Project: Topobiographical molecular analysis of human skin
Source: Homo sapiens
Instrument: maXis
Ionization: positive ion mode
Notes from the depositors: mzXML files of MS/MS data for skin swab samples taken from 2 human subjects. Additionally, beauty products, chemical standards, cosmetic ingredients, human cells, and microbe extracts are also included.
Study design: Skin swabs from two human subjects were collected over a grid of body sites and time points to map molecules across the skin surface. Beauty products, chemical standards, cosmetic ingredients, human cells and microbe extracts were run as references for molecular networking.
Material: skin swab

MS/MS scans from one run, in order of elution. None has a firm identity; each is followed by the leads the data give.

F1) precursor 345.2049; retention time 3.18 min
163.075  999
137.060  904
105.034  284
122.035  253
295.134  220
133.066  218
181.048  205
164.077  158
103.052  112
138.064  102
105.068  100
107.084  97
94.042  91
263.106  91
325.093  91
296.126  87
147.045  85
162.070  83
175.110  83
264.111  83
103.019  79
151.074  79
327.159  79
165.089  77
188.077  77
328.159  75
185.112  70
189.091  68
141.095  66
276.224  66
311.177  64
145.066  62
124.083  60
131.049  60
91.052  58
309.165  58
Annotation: Tentative composition C21H29O4+. Estimated probability 0.55.
Assigned peaks: 91.052 C7H7+ | 103.052 C8H7+ | 105.034 C7H5O+ | 105.068 C8H9+ | 107.084 C8H11+ | 131.049 C9H7O+ | 133.066 C9H9O+ | 137.060 C8H9O2+ | 147.045 C9H7O2+ | 151.074 C9H11O2+ | 163.075 C10H11O2+ | 165.089 C10H13O2+ | 175.110 C12H15O+ | 181.048 C9H9O4+ | 189.091 C12H13O2+

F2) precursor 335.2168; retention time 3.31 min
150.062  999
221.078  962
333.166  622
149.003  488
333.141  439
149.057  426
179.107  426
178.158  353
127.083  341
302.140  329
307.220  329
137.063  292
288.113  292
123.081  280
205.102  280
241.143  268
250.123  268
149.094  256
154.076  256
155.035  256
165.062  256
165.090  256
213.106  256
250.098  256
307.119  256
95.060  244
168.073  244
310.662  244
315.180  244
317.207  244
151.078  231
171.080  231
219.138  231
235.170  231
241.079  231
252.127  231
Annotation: Tentative composition C18H32NaO4+. Another ion of the same compound would help confirm this.

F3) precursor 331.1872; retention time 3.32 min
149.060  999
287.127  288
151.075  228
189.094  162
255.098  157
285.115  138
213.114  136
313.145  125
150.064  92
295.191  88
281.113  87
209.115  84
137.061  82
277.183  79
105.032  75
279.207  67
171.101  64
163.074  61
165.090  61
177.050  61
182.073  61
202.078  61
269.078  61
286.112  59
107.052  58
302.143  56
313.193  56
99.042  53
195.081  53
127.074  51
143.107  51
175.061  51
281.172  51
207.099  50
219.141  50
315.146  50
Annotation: Tentative composition C20H27O4+. A better scan would help confirm this. Estimated probability 0.68.
Assigned peaks: 99.042 C5H7O2+ | 105.032 C7H5O+ | 127.074 C7H11O2+ | 143.107 C8H15O2+ | 149.060 C9H9O2+ | 151.075 C9H11O2+ | 163.074 C10H11O2+ | 165.090 C10H13O2+ | 171.101 C9H15O3+ | 207.099 C12H15O3+ | 209.115 C12H17O3+ | 281.172 C16H25O4+ (loss of C4H2) | 287.127 C17H19O4+ (loss of C3H8)

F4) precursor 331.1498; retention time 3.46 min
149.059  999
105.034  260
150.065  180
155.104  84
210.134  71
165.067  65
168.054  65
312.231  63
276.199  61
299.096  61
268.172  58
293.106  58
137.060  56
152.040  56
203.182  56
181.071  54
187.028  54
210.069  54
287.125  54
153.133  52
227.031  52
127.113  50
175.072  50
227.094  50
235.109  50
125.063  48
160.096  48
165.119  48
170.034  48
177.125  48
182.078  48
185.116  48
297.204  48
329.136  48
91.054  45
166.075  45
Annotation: Ion C19H23O5+, likely [M+H]+ of C19H22O5; structure open. A better scan would help confirm this. Estimated probability 0.72.
Assigned peaks: 91.054 C7H7+ | 105.034 C7H5O+ | 127.113 C8H15O+ | 137.060 C8H9O2+ | 149.059 C9H9O2+ | 155.104 C9H15O2+ | 165.067 C13H9+ | 177.125 C12H17O+ | 185.116 C10H17O3+ | 235.109 C17H15O+ (loss of C2H8O4) | 287.125 C17H19O4+ (loss of C2H4O)
Chance of each structure for C19H22O5 [M+H]+: Tetrahydrosappanone A Trimethyl Ether, COc1ccc2c(c1)OCC(Cc1ccc(OC)c(OC)c1)C2O: 0.22 | other: 0.78

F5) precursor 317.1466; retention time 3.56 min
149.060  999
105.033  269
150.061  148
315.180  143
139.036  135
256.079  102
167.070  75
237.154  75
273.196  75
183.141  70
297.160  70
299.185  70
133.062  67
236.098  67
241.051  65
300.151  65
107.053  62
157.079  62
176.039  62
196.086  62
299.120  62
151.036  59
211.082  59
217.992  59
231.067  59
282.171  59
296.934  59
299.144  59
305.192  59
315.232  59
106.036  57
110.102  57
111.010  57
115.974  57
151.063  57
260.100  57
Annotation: Ion C17H21N2O4+, likely [M+H]+ of C17H20N2O4; structure open. A better scan would help confirm this. Estimated probability 0.70.
Assigned peaks: 105.033 C7H5O+ | 149.060 C9H9O2+ | 167.070 C9H11O3+

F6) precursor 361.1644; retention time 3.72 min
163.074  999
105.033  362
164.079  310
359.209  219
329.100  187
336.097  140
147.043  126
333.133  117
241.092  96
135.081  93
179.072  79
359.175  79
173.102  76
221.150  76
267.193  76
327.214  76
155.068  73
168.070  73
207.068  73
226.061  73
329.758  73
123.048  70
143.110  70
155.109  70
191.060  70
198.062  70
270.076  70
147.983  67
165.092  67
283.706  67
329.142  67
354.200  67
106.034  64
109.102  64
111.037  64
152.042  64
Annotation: Tentative composition C20H25O6+. Estimated probability 0.89.
Assigned peaks: 105.033 C7H5O+ | 109.102 C8H13+ | 135.081 C9H11O+ | 147.043 C9H7O2+ | 155.068 C8H11O3+ | 163.074 C10H11O2+ | 165.092 C10H13O2+ | 221.150 C14H21O2+ | 333.133 C18H21O6+ (loss of C2H4)

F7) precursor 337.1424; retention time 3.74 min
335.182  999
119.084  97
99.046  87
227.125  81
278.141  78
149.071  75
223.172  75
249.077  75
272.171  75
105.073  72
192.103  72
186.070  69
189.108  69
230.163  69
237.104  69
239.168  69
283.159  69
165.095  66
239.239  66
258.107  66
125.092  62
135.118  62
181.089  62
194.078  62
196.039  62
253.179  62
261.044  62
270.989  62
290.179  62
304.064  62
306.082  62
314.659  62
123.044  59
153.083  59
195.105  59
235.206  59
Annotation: Tentative composition C19H22NaO4+. Another ion of the same compound would help confirm this.

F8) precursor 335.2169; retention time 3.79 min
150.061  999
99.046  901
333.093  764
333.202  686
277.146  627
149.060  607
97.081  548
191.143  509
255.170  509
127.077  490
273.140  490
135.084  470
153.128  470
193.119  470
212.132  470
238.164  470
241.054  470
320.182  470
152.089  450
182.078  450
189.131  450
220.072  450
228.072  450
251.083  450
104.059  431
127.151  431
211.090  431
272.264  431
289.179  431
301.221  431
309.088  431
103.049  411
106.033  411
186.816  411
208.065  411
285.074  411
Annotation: Tentative composition C18H32NaO4+. Another ion of the same compound would help confirm this.

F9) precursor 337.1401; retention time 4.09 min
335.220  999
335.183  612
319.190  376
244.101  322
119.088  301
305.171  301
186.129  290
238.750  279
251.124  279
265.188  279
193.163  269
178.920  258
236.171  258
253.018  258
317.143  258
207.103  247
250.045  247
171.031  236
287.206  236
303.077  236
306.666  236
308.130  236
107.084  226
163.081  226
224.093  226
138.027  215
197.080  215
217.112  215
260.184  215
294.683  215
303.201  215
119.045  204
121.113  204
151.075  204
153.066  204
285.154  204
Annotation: Tentative composition C19H22NaO4+. Another ion of the same compound would help confirm this.

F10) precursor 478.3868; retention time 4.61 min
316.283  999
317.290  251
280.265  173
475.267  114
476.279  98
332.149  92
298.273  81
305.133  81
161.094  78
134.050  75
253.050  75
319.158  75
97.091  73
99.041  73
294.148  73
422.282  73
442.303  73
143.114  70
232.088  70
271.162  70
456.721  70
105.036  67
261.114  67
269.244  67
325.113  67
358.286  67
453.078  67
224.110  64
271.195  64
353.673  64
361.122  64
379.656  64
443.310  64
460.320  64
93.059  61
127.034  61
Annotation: Tentative composition C29H52NO4+. A better scan would help confirm this. Estimated probability 0.77.
Assigned peaks: 161.094 C11H13O+ | 269.244 C17H33O2+ | 280.265 C18H34NO+ | 298.273 C18H36NO2+ | 316.283 C18H38NO3+

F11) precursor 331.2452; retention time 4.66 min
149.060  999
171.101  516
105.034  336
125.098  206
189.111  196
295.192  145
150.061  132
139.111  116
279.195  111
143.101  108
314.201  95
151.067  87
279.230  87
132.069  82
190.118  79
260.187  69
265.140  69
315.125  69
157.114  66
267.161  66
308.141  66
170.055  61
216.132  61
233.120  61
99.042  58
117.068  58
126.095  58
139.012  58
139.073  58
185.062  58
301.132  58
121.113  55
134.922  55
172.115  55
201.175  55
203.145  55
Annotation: Tentatively 9-(9-hydroxynonoxy)-9-oxononanoic acid, O=C(O)CCCCCCCC(=O)OCCCCCCCCCO (C18H34O5, [M+H]+). A better scan would help confirm this. Estimated probability 0.55.
Assigned peaks: 99.042 C5H7O2+ | 105.034 C7H5O+ | 117.068 C9H9+ | 139.073 C8H11O2+ | 139.111 C9H15O+ | 149.060 C9H9O2+ | 171.101 C9H15O3+ | 189.111 C9H17O4+ | 279.195 C17H27O3+ (loss of CH8O2)
Chance of each structure for C18H34O5 [M+H]+: 9-(9-hydroxynonoxy)-9-oxononanoic acid, O=C(O)CCCCCCCC(=O)OCCCCCCCCCO: 0.55 | other: 0.45

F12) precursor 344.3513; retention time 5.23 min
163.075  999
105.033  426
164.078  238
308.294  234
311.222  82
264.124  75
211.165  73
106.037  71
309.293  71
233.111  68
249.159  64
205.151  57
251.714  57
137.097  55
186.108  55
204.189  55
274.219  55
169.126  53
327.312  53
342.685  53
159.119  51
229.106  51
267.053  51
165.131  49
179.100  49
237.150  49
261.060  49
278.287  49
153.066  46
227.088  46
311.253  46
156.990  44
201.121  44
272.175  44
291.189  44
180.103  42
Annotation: Tentative composition C21H46NO2+. A better scan would help confirm this.

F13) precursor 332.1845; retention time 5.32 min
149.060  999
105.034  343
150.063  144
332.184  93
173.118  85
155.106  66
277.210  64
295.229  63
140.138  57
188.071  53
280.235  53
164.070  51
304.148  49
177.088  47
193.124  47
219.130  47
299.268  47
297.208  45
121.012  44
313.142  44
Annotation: Tentative composition C19H26NO4+. Estimated probability 0.69.
Assigned peaks: 105.034 C7H5O+ | 149.060 C9H9O2+ | 155.106 C9H15O2+ | 164.070 C9H10NO2+ | 173.118 C9H17O3+ | 188.071 C11H10NO2+ | 332.184 C19H26NO4+ (precursor)

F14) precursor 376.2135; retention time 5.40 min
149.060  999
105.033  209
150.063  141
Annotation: Tentative composition C21H30NO5+. Estimated probability 0.73.
Assigned peaks: 105.033 C7H5O+ | 149.060 C9H9O2+

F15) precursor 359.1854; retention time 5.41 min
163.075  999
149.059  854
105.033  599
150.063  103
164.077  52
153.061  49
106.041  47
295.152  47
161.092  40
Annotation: Tentative composition C21H27O5+. A better scan would help confirm this. Estimated probability 0.86.
Assigned peaks: 105.033 C7H5O+ | 149.059 C9H9O2+ | 163.075 C10H11O2+ | 295.152 C16H23O5+ (loss of C5H4)

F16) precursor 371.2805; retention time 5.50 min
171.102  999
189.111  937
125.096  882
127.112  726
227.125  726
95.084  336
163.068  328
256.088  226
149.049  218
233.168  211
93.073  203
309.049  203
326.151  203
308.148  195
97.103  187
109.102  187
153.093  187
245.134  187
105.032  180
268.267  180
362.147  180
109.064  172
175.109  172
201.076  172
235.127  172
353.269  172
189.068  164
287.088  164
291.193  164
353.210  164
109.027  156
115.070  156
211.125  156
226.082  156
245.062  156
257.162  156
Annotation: Tentative composition C21H39O5+. Estimated probability 0.51.
Assigned peaks: 95.084 C7H11+ | 105.032 C7H5O+ | 109.027 C6H5O2+ | 109.064 C7H9O+ | 109.102 C8H13+ | 125.096 C8H13O+ | 127.112 C8H15O+ | 171.102 C9H15O3+ | 175.109 C12H15O+ | 189.111 C9H17O4+ | 201.076 C9H13O5+ | 227.125 C12H19O4+ | 291.193 C18H27O3+ (loss of C3H12O2) | 353.269 C21H37O4+ (loss of H2O)
